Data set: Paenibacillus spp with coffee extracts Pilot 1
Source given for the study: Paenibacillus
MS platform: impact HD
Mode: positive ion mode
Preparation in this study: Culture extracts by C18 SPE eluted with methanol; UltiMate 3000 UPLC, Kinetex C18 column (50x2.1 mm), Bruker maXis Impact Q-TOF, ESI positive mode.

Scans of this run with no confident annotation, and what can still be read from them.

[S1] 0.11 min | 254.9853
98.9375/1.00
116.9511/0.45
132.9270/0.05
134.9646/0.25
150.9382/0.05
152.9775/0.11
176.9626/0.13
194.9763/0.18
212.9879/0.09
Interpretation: Likely inorganic or metal-containing ion.

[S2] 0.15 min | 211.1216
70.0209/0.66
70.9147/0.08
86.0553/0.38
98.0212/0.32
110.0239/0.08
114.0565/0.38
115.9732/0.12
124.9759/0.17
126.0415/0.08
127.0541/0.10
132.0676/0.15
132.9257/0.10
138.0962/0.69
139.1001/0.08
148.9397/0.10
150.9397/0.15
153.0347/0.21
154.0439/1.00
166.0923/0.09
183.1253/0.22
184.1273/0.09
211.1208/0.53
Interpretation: Precursor loses CO to 183.1253. No confident formula. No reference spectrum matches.

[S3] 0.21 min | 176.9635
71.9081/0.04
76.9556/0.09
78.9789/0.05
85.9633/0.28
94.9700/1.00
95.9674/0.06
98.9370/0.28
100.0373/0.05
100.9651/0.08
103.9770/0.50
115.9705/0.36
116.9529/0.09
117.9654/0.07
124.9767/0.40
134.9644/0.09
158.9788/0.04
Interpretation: Likely inorganic or metal-containing ion.

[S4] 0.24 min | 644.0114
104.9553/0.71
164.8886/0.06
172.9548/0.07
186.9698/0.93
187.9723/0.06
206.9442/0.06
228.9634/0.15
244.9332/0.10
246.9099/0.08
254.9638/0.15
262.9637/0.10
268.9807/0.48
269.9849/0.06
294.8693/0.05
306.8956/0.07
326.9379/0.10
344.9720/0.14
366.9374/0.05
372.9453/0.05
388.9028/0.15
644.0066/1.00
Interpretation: Likely inorganic or metal-containing ion.

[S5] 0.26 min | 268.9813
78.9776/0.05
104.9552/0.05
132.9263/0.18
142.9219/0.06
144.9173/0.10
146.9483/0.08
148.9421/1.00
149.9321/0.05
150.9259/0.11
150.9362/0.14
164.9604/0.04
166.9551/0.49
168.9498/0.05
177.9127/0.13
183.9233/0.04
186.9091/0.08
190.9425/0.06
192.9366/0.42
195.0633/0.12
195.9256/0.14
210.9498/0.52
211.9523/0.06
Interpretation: Likely inorganic or metal-containing ion. This scan alone may not settle the call.

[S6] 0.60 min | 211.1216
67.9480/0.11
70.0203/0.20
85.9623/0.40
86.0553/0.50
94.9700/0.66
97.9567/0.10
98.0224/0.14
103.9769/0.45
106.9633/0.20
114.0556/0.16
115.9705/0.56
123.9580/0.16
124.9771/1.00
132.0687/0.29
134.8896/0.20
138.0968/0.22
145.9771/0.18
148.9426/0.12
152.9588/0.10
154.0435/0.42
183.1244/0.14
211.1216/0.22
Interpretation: No confident formula. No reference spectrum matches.

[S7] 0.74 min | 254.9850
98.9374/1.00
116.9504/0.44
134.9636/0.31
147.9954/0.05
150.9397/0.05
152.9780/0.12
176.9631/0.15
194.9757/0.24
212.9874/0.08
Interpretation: Likely inorganic or metal-containing ion.

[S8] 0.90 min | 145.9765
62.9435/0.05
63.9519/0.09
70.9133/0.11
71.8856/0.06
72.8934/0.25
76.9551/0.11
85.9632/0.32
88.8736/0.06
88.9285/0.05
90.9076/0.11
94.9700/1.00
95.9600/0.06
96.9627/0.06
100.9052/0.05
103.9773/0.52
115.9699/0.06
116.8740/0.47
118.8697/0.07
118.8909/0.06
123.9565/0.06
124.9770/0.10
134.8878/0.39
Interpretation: Likely inorganic or metal-containing ion.

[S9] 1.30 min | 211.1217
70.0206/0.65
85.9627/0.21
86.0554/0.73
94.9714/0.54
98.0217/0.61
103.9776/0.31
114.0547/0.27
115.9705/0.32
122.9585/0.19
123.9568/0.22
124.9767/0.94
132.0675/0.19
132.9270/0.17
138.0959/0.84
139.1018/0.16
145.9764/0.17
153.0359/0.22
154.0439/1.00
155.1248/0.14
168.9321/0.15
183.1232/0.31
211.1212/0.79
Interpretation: No confident formula. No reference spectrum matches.

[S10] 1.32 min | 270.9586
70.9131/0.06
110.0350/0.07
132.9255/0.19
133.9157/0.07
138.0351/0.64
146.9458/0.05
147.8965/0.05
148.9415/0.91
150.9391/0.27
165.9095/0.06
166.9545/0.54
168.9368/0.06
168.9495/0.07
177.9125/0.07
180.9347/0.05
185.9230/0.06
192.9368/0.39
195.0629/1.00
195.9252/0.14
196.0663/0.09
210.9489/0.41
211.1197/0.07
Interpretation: Likely inorganic or metal-containing ion.

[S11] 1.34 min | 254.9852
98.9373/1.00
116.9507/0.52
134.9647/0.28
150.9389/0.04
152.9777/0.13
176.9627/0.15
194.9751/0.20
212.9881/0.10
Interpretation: Likely inorganic or metal-containing ion.

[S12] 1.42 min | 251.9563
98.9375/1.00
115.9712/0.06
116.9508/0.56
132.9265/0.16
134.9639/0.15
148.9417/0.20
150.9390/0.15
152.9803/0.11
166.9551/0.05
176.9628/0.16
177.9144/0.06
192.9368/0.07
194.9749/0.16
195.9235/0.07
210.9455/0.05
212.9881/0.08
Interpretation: Likely inorganic or metal-containing ion.

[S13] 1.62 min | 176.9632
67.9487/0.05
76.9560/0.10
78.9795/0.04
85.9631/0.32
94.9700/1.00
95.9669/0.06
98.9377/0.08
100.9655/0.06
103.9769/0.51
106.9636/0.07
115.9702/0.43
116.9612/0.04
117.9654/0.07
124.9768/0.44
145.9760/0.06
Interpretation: Likely inorganic or metal-containing ion.

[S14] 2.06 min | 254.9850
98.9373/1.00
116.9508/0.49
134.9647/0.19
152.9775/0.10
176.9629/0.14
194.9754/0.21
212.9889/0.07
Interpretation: Likely inorganic or metal-containing ion.

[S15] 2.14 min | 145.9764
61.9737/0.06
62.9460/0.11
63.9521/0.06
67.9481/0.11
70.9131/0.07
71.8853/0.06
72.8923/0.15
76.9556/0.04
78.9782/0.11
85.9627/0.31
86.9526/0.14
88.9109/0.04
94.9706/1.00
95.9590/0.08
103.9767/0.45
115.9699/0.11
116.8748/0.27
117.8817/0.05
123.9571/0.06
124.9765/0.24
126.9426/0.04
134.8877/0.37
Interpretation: Likely inorganic or metal-containing ion.
